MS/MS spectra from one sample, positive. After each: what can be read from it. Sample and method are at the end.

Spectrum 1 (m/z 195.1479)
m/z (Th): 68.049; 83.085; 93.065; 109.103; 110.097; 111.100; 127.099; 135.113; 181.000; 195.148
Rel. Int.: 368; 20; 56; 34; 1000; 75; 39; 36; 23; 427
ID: Best ion formula, uncertain: C11H19N2O+. Eluted at 95 s.
Peak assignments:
  68.049 = C4H6N+
  110.097 = C7H12N+
  195.148 = C11H19N2O+ (precursor)

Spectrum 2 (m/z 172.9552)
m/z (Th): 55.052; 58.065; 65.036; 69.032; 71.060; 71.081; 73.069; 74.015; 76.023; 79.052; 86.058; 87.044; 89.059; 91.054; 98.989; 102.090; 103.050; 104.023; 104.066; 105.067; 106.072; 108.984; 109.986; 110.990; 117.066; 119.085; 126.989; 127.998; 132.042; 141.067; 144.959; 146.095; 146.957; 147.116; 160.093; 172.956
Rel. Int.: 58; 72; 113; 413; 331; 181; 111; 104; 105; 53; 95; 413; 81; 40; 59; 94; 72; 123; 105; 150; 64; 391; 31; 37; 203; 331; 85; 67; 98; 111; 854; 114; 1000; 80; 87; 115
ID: Reads as inorganic or metal-containing ion. A better scan would help confirm this. Eluted at 98 s.

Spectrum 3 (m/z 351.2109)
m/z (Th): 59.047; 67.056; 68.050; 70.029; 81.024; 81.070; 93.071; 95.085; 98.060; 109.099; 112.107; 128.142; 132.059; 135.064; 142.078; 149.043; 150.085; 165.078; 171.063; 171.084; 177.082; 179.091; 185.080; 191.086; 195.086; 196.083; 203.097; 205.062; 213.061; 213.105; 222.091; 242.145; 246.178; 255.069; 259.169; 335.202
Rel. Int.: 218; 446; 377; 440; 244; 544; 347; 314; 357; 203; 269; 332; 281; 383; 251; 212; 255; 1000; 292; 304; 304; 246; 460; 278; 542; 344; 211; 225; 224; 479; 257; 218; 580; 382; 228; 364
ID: Best ion formula, uncertain: C18H32NaO5+. This spectrum alone may not be enough to confirm it. Much of the strong signal is not assigned to this ion. Eluted at 100 s.

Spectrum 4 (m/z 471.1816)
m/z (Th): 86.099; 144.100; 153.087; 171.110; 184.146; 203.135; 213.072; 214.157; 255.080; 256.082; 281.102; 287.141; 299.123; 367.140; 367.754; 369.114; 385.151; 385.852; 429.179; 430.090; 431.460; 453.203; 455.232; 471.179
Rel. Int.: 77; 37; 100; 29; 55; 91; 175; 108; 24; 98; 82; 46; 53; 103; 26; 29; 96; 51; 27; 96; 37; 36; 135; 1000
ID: Likely CC(O)CC(=O)OC(C)CC(=O)OC(C)CC(=O)OC(C)CC(=O)OC(C)CC(=O)O (C20H32O11, [M+Na]+). Likely class: Carboxylic acids and derivatives. A better scan would help confirm this. Eluted at 102 s.
Candidates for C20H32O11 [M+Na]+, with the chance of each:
  0.73 CC(O)CC(=O)OC(C)CC(=O)OC(C)CC(=O)OC(C)CC(=O)OC(C)CC(=O)O
  0.27 other
Peak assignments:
  153.087 = C7H14NaO2+
  213.072 = C8H14NaO5+
  255.080 = C19H11O+
  281.102 = C14H17O6+
  367.140 = C18H23O8+
  385.151 = C18H25O9+
  471.179 = C20H32NaO11+ (precursor)

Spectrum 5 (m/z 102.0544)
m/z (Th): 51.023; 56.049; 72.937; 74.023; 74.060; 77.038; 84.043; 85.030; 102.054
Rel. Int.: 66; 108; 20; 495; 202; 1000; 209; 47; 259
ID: C4H8NO2+; most likely C4H7NO2 as [M+H]+. No structure assigned. Eluted at 106 s.
Candidates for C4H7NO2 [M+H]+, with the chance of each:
  0.15 Homoserine lactone, NC1CCOC1=O
  0.85 other
Peak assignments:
  56.049 = C3H6N+
  74.023 = C2H4NO2+
  74.060 = C3H8NO+
  84.043 = C4H6NO+
  85.030 = C4H5O2+
  102.054 = C4H8NO2+ (precursor)

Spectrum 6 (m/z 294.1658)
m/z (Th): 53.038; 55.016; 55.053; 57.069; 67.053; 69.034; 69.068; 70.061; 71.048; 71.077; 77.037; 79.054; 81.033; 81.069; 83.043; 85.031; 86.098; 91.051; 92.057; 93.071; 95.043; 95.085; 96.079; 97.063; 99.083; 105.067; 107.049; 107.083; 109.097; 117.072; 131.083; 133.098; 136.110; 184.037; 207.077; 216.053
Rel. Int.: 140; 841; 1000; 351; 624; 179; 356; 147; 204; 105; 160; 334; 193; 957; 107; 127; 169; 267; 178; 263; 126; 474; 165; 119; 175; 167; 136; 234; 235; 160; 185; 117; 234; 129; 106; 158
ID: Small ions: 93.071 C7H9+, 86.098 C5H12N+, 69.068 C5H9+, 57.069 C4H9+, 55.053 C4H7+. Eluted at 107 s.

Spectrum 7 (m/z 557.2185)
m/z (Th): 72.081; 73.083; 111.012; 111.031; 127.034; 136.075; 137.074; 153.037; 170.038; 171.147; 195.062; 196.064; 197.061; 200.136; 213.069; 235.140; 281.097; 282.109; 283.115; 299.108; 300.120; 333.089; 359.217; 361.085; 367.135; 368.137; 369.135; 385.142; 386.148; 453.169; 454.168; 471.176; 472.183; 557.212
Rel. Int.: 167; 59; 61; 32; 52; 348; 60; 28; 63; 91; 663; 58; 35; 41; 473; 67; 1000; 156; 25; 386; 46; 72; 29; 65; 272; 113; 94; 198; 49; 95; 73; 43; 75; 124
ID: Likely CC(O)CC(=O)OC(C)CC(=O)OC(C)CC(=O)OC(C)CC(=O)OC(C)CC(=O)OC(C)CC(=O)O (C24H38O13, [M+Na]+). Eluted at 109 s.
Candidates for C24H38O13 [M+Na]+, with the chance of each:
  0.75 CC(O)CC(=O)OC(C)CC(=O)OC(C)CC(=O)OC(C)CC(=O)OC(C)CC(=O)OC(C)CC(=O)O
  0.25 other
Peak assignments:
  195.062 = C8H12NaO4+
  213.069 = C17H9+
  385.142 = C16H26NaO9+
  453.169 = C20H30NaO10+

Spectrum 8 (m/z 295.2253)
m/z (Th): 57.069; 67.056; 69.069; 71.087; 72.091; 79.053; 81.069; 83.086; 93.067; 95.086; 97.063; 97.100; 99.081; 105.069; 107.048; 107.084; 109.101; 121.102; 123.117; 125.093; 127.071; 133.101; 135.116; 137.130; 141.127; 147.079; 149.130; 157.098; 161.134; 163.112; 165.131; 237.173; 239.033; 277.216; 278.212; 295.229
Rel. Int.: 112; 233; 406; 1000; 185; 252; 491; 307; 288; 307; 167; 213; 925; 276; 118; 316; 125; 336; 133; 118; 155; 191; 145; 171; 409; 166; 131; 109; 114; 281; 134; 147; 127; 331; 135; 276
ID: Composition C18H31O3+; not identified further. Eluted at 111 s.
Peak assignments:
  57.069 = C4H9+
  69.069 = C5H9+
  79.053 = C6H7+
  81.069 = C6H9+
  83.086 = C6H11+
  95.086 = C7H11+
  97.063 = C6H9O+
  97.100 = C7H13+
  99.081 = C6H11O+
  105.069 = C8H9+
  107.048 = C7H7O+
  107.084 = C8H11+
  109.101 = C8H13+
  121.102 = C9H13+
  123.117 = C9H15+
  133.101 = C10H13+
  135.116 = C10H15+
  141.127 = C9H17O+
  147.079 = C10H11O+
  163.112 = C11H15O+
  277.216 = C18H29O2+
  295.229 = C18H31O3+ (precursor)

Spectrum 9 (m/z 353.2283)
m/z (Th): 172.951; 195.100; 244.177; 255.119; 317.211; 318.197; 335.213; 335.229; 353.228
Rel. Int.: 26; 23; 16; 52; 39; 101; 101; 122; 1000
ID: Best ion formula, uncertain: C18H34NaO5+. A better scan would help confirm this. Eluted at 112 s.

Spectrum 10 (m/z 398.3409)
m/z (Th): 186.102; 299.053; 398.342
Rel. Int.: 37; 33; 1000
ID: Composition C27H44NO+; not identified further. A better scan would help confirm this. Eluted at 115 s.

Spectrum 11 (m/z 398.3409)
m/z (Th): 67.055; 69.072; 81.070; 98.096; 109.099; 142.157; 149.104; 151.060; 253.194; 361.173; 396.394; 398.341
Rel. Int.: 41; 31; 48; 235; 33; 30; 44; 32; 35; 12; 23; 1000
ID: [M+H]+ of C27H43NO; best candidate, uncertain: Solanidine, CC1CCC2C(C)C3C(CC4C5CC=C6CC(O)CCC6(C)C5CCC43C)N2C1. Eluted at 115 s.
Candidates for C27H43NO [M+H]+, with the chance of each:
  0.56 Solanidine, CC1CCC2C(C)C3C(CC4C5CC=C6CC(O)CCC6(C)C5CCC43C)N2C1
  0.08 Veralinine, CC1CCC(C(C)C2(C)CCC3C2=CCC2C3CC=C3CC(O)CCC32C)NC1
  0.04 CC1CCC2C(C)C3C(CC4C5CCC6=CC(O)CCC6(C)C5CCC43C)N2C1
  0.32 other
Peak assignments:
  67.055 = C5H7+
  81.070 = C6H9+
  98.096 = C6H12N+
  253.194 = C19H25+
  398.341 = C27H44NO+ (precursor)

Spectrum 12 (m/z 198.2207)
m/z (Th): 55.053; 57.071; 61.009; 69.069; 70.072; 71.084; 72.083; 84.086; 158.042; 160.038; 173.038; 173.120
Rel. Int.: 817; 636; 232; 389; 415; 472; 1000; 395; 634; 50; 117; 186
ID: Best ion formula, uncertain: C13H28N+. Much of the strong signal is not assigned to this ion. Eluted at 116 s.

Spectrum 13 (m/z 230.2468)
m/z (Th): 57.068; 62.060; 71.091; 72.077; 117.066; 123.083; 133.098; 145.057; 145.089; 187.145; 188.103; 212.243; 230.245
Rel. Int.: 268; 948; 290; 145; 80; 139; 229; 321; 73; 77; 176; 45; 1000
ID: C14H32NO+; most likely C14H31NO as [M+H]+. No structure assigned. Eluted at 118 s.

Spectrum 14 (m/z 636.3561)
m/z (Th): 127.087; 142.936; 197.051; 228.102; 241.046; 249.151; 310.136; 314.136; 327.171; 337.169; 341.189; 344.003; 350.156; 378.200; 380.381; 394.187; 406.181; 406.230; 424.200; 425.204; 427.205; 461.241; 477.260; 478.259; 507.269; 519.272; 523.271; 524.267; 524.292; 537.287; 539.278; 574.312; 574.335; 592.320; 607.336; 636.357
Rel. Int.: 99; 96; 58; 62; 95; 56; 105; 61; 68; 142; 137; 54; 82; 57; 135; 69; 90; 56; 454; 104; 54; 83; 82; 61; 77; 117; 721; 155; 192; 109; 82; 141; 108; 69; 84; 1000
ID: Best ion formula, uncertain: C29H51N5NaO9+. This ion alone may not settle the call. Eluted at 121 s.
Peak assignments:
  127.087 = C6H11N2O+
  228.102 = C14H14NO2+
  574.312 = C28H45N3NaO8+
  592.320 = C28H47N3NaO9+
  607.336 = C28H48N4NaO9+
  636.357 = C29H51N5NaO9+ (precursor)

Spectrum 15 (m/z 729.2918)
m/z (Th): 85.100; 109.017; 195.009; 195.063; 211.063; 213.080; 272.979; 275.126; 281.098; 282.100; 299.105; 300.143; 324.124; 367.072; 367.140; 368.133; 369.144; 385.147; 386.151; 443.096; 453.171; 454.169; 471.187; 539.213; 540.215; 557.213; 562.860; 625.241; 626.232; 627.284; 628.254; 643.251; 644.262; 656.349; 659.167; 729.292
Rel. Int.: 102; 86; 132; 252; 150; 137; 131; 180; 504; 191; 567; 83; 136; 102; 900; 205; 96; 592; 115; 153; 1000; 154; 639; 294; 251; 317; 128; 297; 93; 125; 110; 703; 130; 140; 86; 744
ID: C32H50NaO17+; most likely C32H50O17 as [M+Na]+. No structure assigned. Eluted at 122 s.
Candidates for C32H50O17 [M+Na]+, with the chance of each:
  0.22 CC(O)CC(=O)OC(C)CC(=O)OC(C)CC(=O)OC(C)CC(=O)OC(C)CC(=O)OC(C)CC(=O)OC(C)CC(=O)OC(C)CC(=O)O (in silico)
  0.78 other
Peak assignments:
  85.100 = C6H13+
  195.009 = C3H8NaO8+
  367.140 = C18H23O8+
  443.096 = C13H24NaO15+
  557.213 = C24H38NaO13+
  643.251 = C28H44NaO15+
  729.292 = C32H50NaO17+ (precursor)

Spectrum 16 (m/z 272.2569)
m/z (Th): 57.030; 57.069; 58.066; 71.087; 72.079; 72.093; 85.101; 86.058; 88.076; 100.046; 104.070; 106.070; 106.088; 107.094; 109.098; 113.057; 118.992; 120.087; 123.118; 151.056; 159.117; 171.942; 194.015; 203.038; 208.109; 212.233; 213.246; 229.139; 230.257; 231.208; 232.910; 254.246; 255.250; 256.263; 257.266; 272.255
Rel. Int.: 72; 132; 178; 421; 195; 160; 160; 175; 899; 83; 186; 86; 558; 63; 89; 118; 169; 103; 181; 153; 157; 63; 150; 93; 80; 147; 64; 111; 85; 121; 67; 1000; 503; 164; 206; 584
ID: C16H34NO2+; most likely C16H33NO2 as [M+H]+. No structure assigned. Eluted at 122 s.
Candidates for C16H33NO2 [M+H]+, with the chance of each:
  0.25 delmopinol, CCCC(CCC)CCCC1COCCN1CCO
  0.09 3-dehydrohexadecasphinganine, CCCCCCCCCCCCCC(=O)C(N)CO
  0.03 2-(Dodecyldimethylammonio)acetate, CCCCCCCCCCCC[N+](C)(C)CC(=O)[O-]
  0.63 other
Peak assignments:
  57.069 = C4H9+
  58.066 = C3H8N+
  71.087 = C5H11+
  85.101 = C6H13+
  88.076 = C4H10NO+
  104.070 = C4H10NO2+
  123.118 = C9H15+
  254.246 = C16H32NO+
  272.255 = C16H34NO2+ (precursor)

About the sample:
Species: Antarctic bacteria
Instrument: Agilent QTOF
Preparation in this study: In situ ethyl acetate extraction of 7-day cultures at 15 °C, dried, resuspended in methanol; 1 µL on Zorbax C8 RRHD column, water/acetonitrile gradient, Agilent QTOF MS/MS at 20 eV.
Treatment: untreated control
Medium: ISP4
Project: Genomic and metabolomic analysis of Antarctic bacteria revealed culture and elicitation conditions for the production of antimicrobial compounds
